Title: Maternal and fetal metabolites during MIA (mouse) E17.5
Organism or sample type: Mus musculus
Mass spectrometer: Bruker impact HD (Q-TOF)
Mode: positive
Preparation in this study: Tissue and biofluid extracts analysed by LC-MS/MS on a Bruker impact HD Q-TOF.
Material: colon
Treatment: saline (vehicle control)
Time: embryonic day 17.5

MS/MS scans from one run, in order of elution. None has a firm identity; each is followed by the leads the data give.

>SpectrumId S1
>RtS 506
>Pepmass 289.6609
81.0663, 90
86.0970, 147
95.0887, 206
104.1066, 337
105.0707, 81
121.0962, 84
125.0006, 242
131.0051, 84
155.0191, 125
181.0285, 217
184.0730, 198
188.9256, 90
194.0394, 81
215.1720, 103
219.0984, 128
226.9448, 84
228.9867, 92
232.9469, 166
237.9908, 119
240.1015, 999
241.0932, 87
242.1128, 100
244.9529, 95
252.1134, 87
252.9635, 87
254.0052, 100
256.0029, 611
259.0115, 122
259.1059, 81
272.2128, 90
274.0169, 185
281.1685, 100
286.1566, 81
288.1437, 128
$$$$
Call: Small ions: 86.0970 C5H12N+.

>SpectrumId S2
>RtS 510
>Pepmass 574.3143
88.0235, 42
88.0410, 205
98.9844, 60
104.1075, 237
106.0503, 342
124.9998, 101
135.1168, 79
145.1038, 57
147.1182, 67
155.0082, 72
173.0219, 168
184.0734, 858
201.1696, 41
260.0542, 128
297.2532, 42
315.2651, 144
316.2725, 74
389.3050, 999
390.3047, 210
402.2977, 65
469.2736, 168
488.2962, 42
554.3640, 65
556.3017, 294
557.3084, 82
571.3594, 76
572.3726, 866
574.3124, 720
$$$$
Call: Small ions: 135.1168 C10H15+, 106.0503 C3H8NO3+, 104.1075 C5H14NO+. Often a marker: 104.1075 (choline); isomers are possible.

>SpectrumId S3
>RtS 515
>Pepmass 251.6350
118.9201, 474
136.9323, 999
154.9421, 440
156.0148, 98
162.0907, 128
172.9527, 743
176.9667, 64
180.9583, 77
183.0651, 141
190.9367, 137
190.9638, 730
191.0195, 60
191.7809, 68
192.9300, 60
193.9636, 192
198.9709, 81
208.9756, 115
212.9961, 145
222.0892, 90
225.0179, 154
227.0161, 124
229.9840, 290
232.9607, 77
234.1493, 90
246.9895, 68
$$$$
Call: Likely inorganic or metal-containing ion. Confidence 0.80.

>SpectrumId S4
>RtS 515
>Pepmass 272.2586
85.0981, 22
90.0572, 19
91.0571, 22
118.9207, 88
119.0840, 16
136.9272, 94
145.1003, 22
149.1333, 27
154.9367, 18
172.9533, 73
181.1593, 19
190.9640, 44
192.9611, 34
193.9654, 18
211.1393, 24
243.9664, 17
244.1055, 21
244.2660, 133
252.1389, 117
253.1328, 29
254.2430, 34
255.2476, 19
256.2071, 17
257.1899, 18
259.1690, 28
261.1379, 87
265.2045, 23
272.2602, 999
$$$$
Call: Ion formula probably C16H34NO2+.

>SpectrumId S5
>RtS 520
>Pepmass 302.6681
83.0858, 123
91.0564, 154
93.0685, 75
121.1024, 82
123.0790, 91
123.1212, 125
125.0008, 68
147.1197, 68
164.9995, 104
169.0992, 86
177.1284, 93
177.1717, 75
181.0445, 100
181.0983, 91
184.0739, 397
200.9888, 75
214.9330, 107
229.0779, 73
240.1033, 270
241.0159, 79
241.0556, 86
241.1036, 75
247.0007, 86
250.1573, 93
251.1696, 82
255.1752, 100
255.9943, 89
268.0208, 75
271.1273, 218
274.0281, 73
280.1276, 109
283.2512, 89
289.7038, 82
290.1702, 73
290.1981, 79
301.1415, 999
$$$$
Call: Small ions: 83.0858 C6H11+.

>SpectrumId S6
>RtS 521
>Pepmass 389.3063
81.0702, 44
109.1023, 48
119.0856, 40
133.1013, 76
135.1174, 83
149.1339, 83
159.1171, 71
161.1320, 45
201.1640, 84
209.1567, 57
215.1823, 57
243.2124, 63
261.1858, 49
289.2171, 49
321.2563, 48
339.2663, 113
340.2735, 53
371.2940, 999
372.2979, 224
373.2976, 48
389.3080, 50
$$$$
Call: Ion formula probably C25H41O3+. Another ion of the same compound would help confirm this.

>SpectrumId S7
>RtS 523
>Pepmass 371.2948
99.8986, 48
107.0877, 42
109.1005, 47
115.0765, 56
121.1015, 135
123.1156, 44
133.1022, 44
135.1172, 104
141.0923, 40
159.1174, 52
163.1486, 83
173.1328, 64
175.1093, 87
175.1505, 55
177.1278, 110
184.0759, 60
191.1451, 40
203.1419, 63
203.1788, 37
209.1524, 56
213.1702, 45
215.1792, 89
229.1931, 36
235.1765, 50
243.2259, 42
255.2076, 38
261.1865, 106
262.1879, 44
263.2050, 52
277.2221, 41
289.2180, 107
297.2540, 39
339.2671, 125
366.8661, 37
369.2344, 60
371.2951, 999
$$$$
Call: Small ions: 173.1328 C13H17+, 163.1486 C12H19+, 159.1174 C12H15+, 141.0923 C8H13O2+, 135.1172 C10H15+, 133.1022 C10H13+, 121.1015 C9H13+, 115.0765 C6H11O2+.

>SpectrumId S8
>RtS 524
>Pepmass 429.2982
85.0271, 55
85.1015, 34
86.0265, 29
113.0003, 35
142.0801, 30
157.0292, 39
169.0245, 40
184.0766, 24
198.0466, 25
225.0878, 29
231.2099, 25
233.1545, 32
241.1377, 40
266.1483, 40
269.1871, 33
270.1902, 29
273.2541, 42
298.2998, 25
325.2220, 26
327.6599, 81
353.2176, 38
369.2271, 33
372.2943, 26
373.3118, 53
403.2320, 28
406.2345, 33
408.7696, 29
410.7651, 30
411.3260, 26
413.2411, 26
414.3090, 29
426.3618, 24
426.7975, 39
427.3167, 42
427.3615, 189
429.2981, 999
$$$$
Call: Ion formula probably C25H42NaO4+. Another ion of the same compound would help confirm this.

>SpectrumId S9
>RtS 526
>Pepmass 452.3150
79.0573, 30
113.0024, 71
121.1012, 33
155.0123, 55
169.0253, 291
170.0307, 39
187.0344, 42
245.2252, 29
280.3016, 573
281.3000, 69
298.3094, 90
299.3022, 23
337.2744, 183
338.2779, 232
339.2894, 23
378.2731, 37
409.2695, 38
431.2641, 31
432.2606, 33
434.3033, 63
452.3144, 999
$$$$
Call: Ion formula probably C22H47NO6P+. This spectrum alone may not be enough to confirm it. Confidence 0.68.
Peak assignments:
  452.3144 = precursor
  434.3033 = C22H45NO5P+ (loss of H2O)
  339.2894 = C21H39O3+
  337.2744 = C21H37O3+
  280.3016 = C19H38N+
  121.1012 = C9H13+

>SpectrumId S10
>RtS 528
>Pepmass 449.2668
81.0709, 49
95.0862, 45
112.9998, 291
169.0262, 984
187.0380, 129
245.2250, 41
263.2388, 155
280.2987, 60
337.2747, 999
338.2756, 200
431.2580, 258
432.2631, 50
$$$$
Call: Tentatively CCCCCC=CCC=CCCCCCCCC(=O)OCC(O)COP(=O)(O)OC or a related isomer (C22H41O7P, [M+H]+). Class: Glycerophospholipids. Confidence 0.52.
Peak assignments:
  431.2580 = C22H40O6P+ (loss of H2O)
  337.2747 = C21H37O3+
  263.2388 = C18H31O+
  187.0380 = C4H12O6P+
  169.0262 = C4H10O5P+
  112.9998 = CH6O4P+
  95.0862 = C7H11+
  81.0709 = C6H9+
Ranked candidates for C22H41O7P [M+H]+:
  CCCCCC=CCC=CCCCCCCCC(=O)OCC(O)COP(=O)(O)OC, p=0.36
  CCCCCC=CCC=CCCCCCCCC(=O)OC(CO)COP(=O)(O)OC (in silico), p=0.04
  not listed, p=0.60

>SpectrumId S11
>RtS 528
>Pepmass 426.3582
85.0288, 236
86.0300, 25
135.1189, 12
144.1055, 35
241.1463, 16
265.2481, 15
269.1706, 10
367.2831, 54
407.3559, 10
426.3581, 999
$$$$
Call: Ion formula C25H48NO4+; adduct and structure open. This scan alone may not settle the call. Confidence 0.91.
Peak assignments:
  426.3581 = precursor
  85.0288 = C4H5O2+

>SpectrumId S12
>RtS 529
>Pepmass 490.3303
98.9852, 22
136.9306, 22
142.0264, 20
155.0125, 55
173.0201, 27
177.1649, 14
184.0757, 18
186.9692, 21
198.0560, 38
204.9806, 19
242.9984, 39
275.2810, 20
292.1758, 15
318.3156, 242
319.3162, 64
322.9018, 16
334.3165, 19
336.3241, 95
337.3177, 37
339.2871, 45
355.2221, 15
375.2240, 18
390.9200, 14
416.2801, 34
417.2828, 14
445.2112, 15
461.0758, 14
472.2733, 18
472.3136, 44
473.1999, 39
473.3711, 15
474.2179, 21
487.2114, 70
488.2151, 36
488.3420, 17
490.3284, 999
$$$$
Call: Ion formula probably C25H49NO6P+. This scan alone may not settle the call.

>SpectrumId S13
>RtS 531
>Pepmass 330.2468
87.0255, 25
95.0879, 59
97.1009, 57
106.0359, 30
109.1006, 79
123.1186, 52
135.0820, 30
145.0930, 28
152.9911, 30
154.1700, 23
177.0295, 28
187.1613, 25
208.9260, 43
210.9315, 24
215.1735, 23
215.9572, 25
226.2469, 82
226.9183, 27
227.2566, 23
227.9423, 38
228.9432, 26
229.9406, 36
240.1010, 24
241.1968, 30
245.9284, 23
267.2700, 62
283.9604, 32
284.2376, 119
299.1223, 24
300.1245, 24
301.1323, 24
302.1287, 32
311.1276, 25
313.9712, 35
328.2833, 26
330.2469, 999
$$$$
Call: Ion formula probably C18H36NO2S+. This scan alone may not settle the call.

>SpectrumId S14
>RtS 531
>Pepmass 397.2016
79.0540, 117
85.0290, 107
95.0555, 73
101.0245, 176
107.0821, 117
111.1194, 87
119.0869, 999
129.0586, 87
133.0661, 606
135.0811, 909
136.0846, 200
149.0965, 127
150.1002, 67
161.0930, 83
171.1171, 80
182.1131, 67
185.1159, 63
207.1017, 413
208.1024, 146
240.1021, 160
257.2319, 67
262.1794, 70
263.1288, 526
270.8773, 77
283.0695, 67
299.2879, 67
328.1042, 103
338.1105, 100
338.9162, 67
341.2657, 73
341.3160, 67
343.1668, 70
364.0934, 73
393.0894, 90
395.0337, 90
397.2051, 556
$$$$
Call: Small ions: 171.1171 C13H15+, 161.0930 C6H13N2O3+, 149.0965 C10H13O+, 135.0811 C9H11O+, 107.0821 C3H11N2O2+, 101.0245 C4H5O3+, 85.0290 C4H5O2+, 79.0540 C6H7+.

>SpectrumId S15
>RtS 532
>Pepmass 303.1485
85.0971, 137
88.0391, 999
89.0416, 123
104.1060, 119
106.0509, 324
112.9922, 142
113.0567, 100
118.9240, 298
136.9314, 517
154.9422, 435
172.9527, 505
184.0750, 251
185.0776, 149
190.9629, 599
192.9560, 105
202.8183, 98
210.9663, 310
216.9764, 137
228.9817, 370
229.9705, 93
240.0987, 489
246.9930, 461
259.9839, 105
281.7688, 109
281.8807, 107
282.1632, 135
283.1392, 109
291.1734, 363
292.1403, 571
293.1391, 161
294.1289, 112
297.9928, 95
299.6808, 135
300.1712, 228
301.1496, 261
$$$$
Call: Small ions: 106.0509 C3H8NO3+, 88.0391 C3H6NO2+.
